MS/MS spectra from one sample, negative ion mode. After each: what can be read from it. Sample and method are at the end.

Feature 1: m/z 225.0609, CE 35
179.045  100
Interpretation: Best ion formula, uncertain: C7H13O8-. A better scan would help confirm this. Much of the strong signal is not assigned to this ion. Retention time: 438 s.

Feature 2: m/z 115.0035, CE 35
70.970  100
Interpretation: Best ion formula, uncertain: C4H3O4-. This ion alone may not settle the call. Much of the strong signal is not assigned to this ion. Retention time: 439 s.

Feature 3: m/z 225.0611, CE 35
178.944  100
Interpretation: Best ion formula, uncertain: C7H13O8-. A better scan would help confirm this. Much of the strong signal is not assigned to this ion. Retention time: 440 s.

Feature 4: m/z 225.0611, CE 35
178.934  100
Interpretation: Best ion formula, uncertain: C7H13O8-. A better scan would help confirm this. Much of the strong signal is not assigned to this ion. Retention time: 441 s.

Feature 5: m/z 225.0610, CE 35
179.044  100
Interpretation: Best ion formula, uncertain: C7H13O8-. A better scan would help confirm this. Much of the strong signal is not assigned to this ion. Retention time: 443 s.

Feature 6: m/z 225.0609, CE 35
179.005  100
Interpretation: Best ion formula, uncertain: C7H13O8-. A better scan would help confirm this. Much of the strong signal is not assigned to this ion. Retention time: 445 s.

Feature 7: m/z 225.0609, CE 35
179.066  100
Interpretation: Best ion formula, uncertain: C7H13O8-. A better scan would help confirm this. Much of the strong signal is not assigned to this ion. Retention time: 447 s.

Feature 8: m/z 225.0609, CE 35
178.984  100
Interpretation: Best ion formula, uncertain: C7H13O8-. A better scan would help confirm this. Much of the strong signal is not assigned to this ion. Retention time: 448 s.

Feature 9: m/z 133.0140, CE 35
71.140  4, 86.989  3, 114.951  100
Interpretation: Best ion formula, uncertain: C4H5O5-. A better scan would help confirm this. Much of the strong signal is not assigned to this ion. Retention time: 449 s.

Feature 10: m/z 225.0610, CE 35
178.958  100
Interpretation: Best ion formula, uncertain: C7H13O8-. A better scan would help confirm this. Much of the strong signal is not assigned to this ion. Retention time: 450 s.

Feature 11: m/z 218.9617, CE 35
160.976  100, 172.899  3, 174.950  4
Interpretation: Best ion formula, uncertain: C8H5Cl2O3-. A better scan would help confirm this. Much of the strong signal is not assigned to this ion. Retention time: 452 s.

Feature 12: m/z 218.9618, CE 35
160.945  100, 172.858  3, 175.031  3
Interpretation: Best ion formula, uncertain: C8H5Cl2O3-. A better scan would help confirm this. Much of the strong signal is not assigned to this ion. Retention time: 458 s.

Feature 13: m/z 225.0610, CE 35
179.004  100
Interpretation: Best ion formula, uncertain: C7H13O8-. This ion alone may not settle the call. Much of the strong signal is not assigned to this ion. Retention time: 460 s.

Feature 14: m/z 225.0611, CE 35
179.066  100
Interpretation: Best ion formula, uncertain: C7H13O8-. This ion alone may not settle the call. Much of the strong signal is not assigned to this ion. Retention time: 462 s.

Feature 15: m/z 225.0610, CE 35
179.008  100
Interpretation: Ion formula C7H13O8-; adduct and structure open. This ion alone may not settle the call. Much of the strong signal is not assigned to this ion. Retention time: 464 s.

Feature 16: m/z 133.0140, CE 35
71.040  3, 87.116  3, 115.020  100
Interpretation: Ion formula C4H5O5-; adduct and structure open. A better scan would help confirm this. Much of the strong signal is not assigned to this ion. Retention time: 464 s.

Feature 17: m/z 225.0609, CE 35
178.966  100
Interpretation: Best ion formula, uncertain: C7H13O8-. This ion alone may not settle the call. Much of the strong signal is not assigned to this ion. Retention time: 465 s.

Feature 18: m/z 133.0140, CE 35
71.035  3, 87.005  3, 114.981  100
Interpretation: Best ion formula, uncertain: C4H5O5-. Much of the strong signal is not assigned to this ion. Retention time: 466 s.

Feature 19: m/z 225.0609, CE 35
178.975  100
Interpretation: Best ion formula, uncertain: C7H13O8-. This ion alone may not settle the call. Much of the strong signal is not assigned to this ion. Retention time: 467 s.

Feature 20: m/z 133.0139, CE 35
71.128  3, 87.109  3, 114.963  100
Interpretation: Best ion formula, uncertain: C4H5O5-. A better scan would help confirm this. Much of the strong signal is not assigned to this ion. Retention time: 467 s.

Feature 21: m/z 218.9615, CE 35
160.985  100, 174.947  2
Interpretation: Best ion formula, uncertain: C8H5Cl2O3-. Much of the strong signal is not assigned to this ion. Retention time: 468 s.

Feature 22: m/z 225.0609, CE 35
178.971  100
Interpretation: Best ion formula, uncertain: C7H13O8-. This ion alone may not settle the call. Much of the strong signal is not assigned to this ion. Retention time: 469 s.

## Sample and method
Listed for the study as a whole: Jatropha curcas, blank sample
Instrument: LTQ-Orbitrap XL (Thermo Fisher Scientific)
Sample metadata: organism: Jatropha curcas; isolate: KDRI2022_SE15_JC0003; tissue: fruit; dev stage: stage 3
Data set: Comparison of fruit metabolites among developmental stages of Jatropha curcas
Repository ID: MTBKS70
